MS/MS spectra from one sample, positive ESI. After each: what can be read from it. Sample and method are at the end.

{"id": "S1", "pepmass": 533.2547, "x": [456.2318,461.2335,471.2532,473.2309,477.2610,486.2036,487.2496,489.2622,500.2203,505.2594,515.2438,533.2531], "RelativeIntensity": [2,2,4,2,2,3,5,2,14,8,70,100], "ann": ["","","C32H31N4+ (loss of CH2O3)","","","","C32H31N4O+ (loss of CH2O2)","","C32H28N4O2+•","C32H33N4O2+ (loss of CO)","C33H31N4O2+ (loss of H2O)","precursor"]}
Assignment: C33H33N4O3+; most likely C33H32N4O3 as [M+H]+. No structure assigned. Likely class: Tetrapyrroles and derivatives. It comes off at 16.7 min.

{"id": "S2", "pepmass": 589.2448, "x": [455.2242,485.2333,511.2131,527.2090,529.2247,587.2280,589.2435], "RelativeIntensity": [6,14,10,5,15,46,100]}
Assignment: Tentative composition C35H33N4O5+. It comes off at 16.8 min.

{"id": "S3", "pepmass": 585.4306, "x": [81.0704,93.0699,107.0857,121.1014,133.1010,135.1166,145.1010,157.1005,161.0962,171.1161,175.1483,199.1477,201.1633,209.1320,455.2229,483.2179,511.2124,567.4197], "RelativeIntensity": [22,31,47,100,41,83,54,26,24,35,39,14,15,20,27,72,87,96], "ann": ["C6H9+","C7H9+","C8H11+","C9H13+","C10H13+","C10H15+","C11H13+","C12H13+","C11H13O+","C13H15+","C13H19+","C15H19+","C15H21+","C16H17+","","","","C40H55O2+ (loss of H2O)"]}
Assignment: Tentative composition C40H57O3+. It comes off at 16.8 min.

{"id": "S4", "pepmass": 587.2291, "x": [93.0698,107.0857,121.1010,133.1012,135.1169,147.0801,157.1010,159.1159,171.1171,175.1475,187.1470,213.1267,455.2232,483.2172,500.2183,511.2137,527.2082,529.2234,567.4196,587.2282], "RelativeIntensity": [4,6,15,7,11,9,5,3,5,3,4,2,6,15,5,15,10,5,11,100], "ann": ["C7H9+","C8H11+","C9H13+","C10H13+","C10H15+","C10H11O+","C12H13+","C12H15+","C13H15+","C13H19+","","","C21H36NaO9+ (loss of C4H4O5)","C22H36NaO10+ (loss of C3H4O4)","","C23H36NaO11+ (loss of C2H4O3)","C23H36NaO12+ (loss of C2H4O2)","C23H38NaO12+ (loss of C2H2O2)","","precursor"]}
Assignment: Tentative composition C25H40NaO14+. A better scan would help confirm this. It comes off at 16.8 min.

{"id": "S5", "pepmass": 587.2286, "x": [93.0702,105.0701,119.0849,121.1007,133.1007,135.1163,143.0850,145.1006,147.0801,157.1009,161.0954,171.1169,173.1325,185.1326,455.2224,483.2163,500.2177,511.2121,527.2073,543.2388,567.4178,587.2268], "RelativeIntensity": [4,9,14,17,9,14,4,8,9,6,4,5,5,4,9,16,4,16,8,7,16,100], "ann": ["C7H9+","C8H9+","C9H11+","C9H13+","C10H13+","C10H15+","C11H11+","C11H13+","C10H11O+","C12H13+","C11H13O+","C13H15+","C13H17+","C14H17+","C21H36NaO9+ (loss of C4H4O5)","","","C23H36NaO11+ (loss of C2H4O3)","C23H36NaO12+ (loss of C2H4O2)","C24H40NaO12+ (loss of CO2)","","precursor"]}
Assignment: Tentative composition C25H40NaO14+. A better scan would help confirm this. It comes off at 16.8 min.

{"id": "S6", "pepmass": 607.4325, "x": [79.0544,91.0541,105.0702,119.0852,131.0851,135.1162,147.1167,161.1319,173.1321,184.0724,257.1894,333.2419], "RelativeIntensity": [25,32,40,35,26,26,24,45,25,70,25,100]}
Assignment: Low-mass fragments fit 147.1167 C11H15+, 119.0852 C9H11+, 105.0702 C8H9+, 91.0541 C7H7+, 79.0544 C6H7+. Candidate ion formulas, none certain: C32H64O8P+ 0.46. It comes off at 16.8 min.

{"id": "S7", "pepmass": 587.2291, "x": [93.0695,105.0699,107.0853,109.1007,119.0850,121.1008,133.1009,135.1164,143.0850,145.1006,147.0800,157.1008,161.0957,171.1160,175.1475,455.2232,483.2165,511.2126,527.2064,543.2376,567.4183,587.2275], "RelativeIntensity": [7,8,8,6,14,20,8,15,5,10,12,7,5,5,6,7,17,16,8,7,19,100], "ann": ["C7H9+","C8H9+","C8H11+","C8H13+","C9H11+","C9H13+","C10H13+","C10H15+","C11H11+","C11H13+","C10H11O+","C12H13+","C11H13O+","C13H15+","C13H19+","C21H36NaO9+ (loss of C4H4O5)","","C23H36NaO11+ (loss of C2H4O3)","C23H36NaO12+ (loss of C2H4O2)","C24H40NaO12+ (loss of CO2)","","precursor"]}
Assignment: Tentative composition C25H40NaO14+. A better scan would help confirm this. It comes off at 16.8 min.

{"id": "S8", "pepmass": 587.2289, "x": [93.0697,107.0853,119.0851,121.1009,131.0852,133.1007,135.1164,143.0850,145.1006,147.0801,157.1005,161.0956,171.1165,173.1318,175.1475,455.2221,483.2176,511.2133,527.2083,543.2396,567.4186,587.2277], "RelativeIntensity": [7,10,14,22,6,9,17,6,11,15,7,6,6,6,7,8,17,17,10,7,22,100], "ann": ["C7H9+","C8H11+","C9H11+","C9H13+","C10H11+","C10H13+","C10H15+","C11H11+","C11H13+","C10H11O+","C12H13+","C11H13O+","C13H15+","C13H17+","C13H19+","C21H36NaO9+ (loss of C4H4O5)","C22H36NaO10+ (loss of C3H4O4)","C23H36NaO11+ (loss of C2H4O3)","C23H36NaO12+ (loss of C2H4O2)","C24H40NaO12+ (loss of CO2)","","precursor"]}
Assignment: Tentative composition C25H40NaO14+. A better scan would help confirm this. It comes off at 16.9 min.

{"id": "S9", "pepmass": 533.2549, "x": [251.1544,456.2310,471.2540,472.2559,476.2553,486.2049,487.2495,489.2627,500.2210,505.2601,515.2440,533.2542], "RelativeIntensity": [2,2,4,2,2,3,5,2,13,7,65,100], "ann": ["","","C32H31N4+ (loss of CH2O3)","","","","C32H31N4O+ (loss of CH2O2)","","C32H28N4O2+•","C32H33N4O2+ (loss of CO)","C33H31N4O2+ (loss of H2O)","precursor"]}
Assignment: C33H33N4O3+; most likely C33H32N4O3 as [M+H]+. No structure assigned. Likely class: Tetrapyrroles and derivatives. It comes off at 16.9 min.

{"id": "S10", "pepmass": 533.2544, "x": [251.1533,459.2538,471.2554,473.2346,476.2225,477.2612,486.2029,487.2490,500.2200,505.2585,515.2437,518.2313,533.2535], "RelativeIntensity": [1,2,4,2,2,2,4,5,13,7,65,4,100], "ann": ["","","C32H31N4+ (loss of CH2O3)","","","","","C32H31N4O+ (loss of CH2O2)","C32H28N4O2+•","C32H33N4O2+ (loss of CO)","C33H31N4O2+ (loss of H2O)","","precursor"]}
Assignment: C33H33N4O3+; most likely C33H32N4O3 as [M+H]+. No structure assigned. Likely class: Tetrapyrroles and derivatives. It comes off at 16.9 min.

{"id": "S11", "pepmass": 533.2545, "x": [237.1396,251.1532,456.2315,461.2326,471.2533,473.2335,476.2573,477.2622,486.2038,487.2489,489.2630,500.2204,505.2595,515.2440,533.2538], "RelativeIntensity": [1,1,2,2,5,2,2,2,4,6,2,16,8,72,100], "ann": ["","","","","C32H31N4+ (loss of CH2O3)","","","","","C32H31N4O+ (loss of CH2O2)","","C32H28N4O2+•","C32H33N4O2+ (loss of CO)","C33H31N4O2+ (loss of H2O)","precursor"]}
Assignment: C33H33N4O3+; most likely C33H32N4O3 as [M+H]+. No structure assigned. Likely class: Tetrapyrroles and derivatives. It comes off at 17.0 min.

{"id": "S12", "pepmass": 411.3253, "x": [69.0699,95.0856,121.1014,145.1007,173.0954,175.1115,191.1062,215.1428,393.3141,411.3250], "RelativeIntensity": [4,3,3,7,100,22,78,6,20,69], "ann": ["C5H9+","","","C11H13+","C12H13O+","C12H15O+","C12H15O2+","C15H19O+ (loss of C13H24O)","C28H41O+ (loss of H2O)","precursor"]}
Assignment: Composition C28H43O2+; not identified further. Likely class: Steroids and steroid derivatives. It comes off at 17.0 min.
Candidates, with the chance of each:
Ergosterol peroxide, CC(C)C(C)C=CC(C)C1CCC2C1(C)CCC1C23C=CC2(CC(O)CCC12C)OO3 as [M+H-H2O]+: 0.26
C=C(CCC(C)C1CCC2C3=C(CCC21C)C1(C)CCC(O)CC1=CC3=O)C(C)C as [M+H]+ (in silico): 0.12
other: 0.62

{"id": "S13", "pepmass": 587.2293, "x": [93.0698,105.0698,107.0852,109.1010,119.0853,121.1008,131.0850,133.1010,135.1164,145.1007,147.0801,157.1006,161.0957,171.1160,173.1321,175.1475,455.2230,483.2172,511.2124,527.2076,567.4188,587.2278], "RelativeIntensity": [10,12,13,8,19,32,7,13,20,15,17,9,8,8,8,8,8,18,16,10,29,100], "ann": ["C7H9+","C8H9+","C8H11+","C8H13+","C9H11+","C9H13+","C10H11+","C10H13+","C10H15+","C11H13+","C10H11O+","C12H13+","C11H13O+","C13H15+","C13H17+","C13H19+","","","C33H27N4O2+ (loss of C2H4O3)","C33H27N4O3+ (loss of C2H4O2)","","precursor"]}
Assignment: Tentative composition C35H31N4O5+. A better scan would help confirm this. It comes off at 17.0 min.
Candidates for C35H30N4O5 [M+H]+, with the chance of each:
C=CC1=C(C)c2cc3[nH]c(c(C=CC(=O)O)c3C)c3c4nc(cc5[nH]c(cc1n2)c(C)c5C=C)C(C)=C4C(=O)C3C(=O)OC: 0.27
other: 0.73

{"id": "S14", "pepmass": 587.2291, "x": [93.0699,105.0697,119.0851,121.1012,133.1010,135.1164,145.1010,147.0802,157.1009,161.0957,171.1165,173.1315,175.1474,197.1316,455.2226,483.2177,500.2198,511.2123,527.2090,543.2390,567.4183,587.2280], "RelativeIntensity": [4,7,8,13,6,10,7,8,4,4,3,3,4,4,7,18,4,17,9,7,13,100], "ann": ["C7H9+","C8H9+","C9H11+","C9H13+","C10H13+","C10H15+","C11H13+","C10H11O+","C12H13+","C11H13O+","C13H15+","C13H17+","C13H19+","C15H17+","","","","C33H27N4O2+ (loss of C2H4O3)","C33H27N4O3+ (loss of C2H4O2)","C34H31N4O3+ (loss of CO2)","","precursor"]}
Assignment: Tentative composition C35H31N4O5+. A better scan would help confirm this. It comes off at 17.1 min.
Candidates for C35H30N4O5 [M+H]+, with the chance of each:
C=CC1=C(C)c2cc3[nH]c(c(C=CC(=O)O)c3C)c3c4nc(cc5[nH]c(cc1n2)c(C)c5C=C)C(C)=C4C(=O)C3C(=O)OC: 0.27
other: 0.73

{"id": "S15", "pepmass": 587.2291, "x": [93.0698,107.0851,119.0850,121.1012,133.1006,135.1163,147.0800,157.1003,161.0959,173.1320,175.1479,197.1318,455.2213,483.2170,487.2152,500.2190,511.2122,513.2245,527.2083,543.2382,567.4177,587.2272], "RelativeIntensity": [2,3,4,7,2,4,4,2,2,2,2,2,8,18,2,4,17,3,9,6,6,100], "ann": ["C7H9+","C8H11+","C9H11+","C9H13+","C10H13+","C10H15+","C10H11O+","C12H13+","C11H13O+","C13H17+","C13H19+","C15H17+","","","C31H27N4O2+ (loss of C4H4O3)","","C33H27N4O2+ (loss of C2H4O3)","","C33H27N4O3+ (loss of C2H4O2)","C34H31N4O3+ (loss of CO2)","","precursor"]}
Assignment: Tentative composition C35H31N4O5+. A better scan would help confirm this. It comes off at 17.1 min.
Candidates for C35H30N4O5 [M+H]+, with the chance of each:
C=CC1=C(C)c2cc3[nH]c(c(C=CC(=O)O)c3C)c3c4nc(cc5[nH]c(cc1n2)c(C)c5C=C)C(C)=C4C(=O)C3C(=O)OC: 0.27
other: 0.73

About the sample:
Source: Orbicella faveolata
Acquired on: impact II
Preparation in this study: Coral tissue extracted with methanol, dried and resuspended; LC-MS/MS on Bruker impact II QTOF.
Health: healthy (SCTLD absent)
Time: Summer
Material: coral tissue extract
Setting: Sand
Title: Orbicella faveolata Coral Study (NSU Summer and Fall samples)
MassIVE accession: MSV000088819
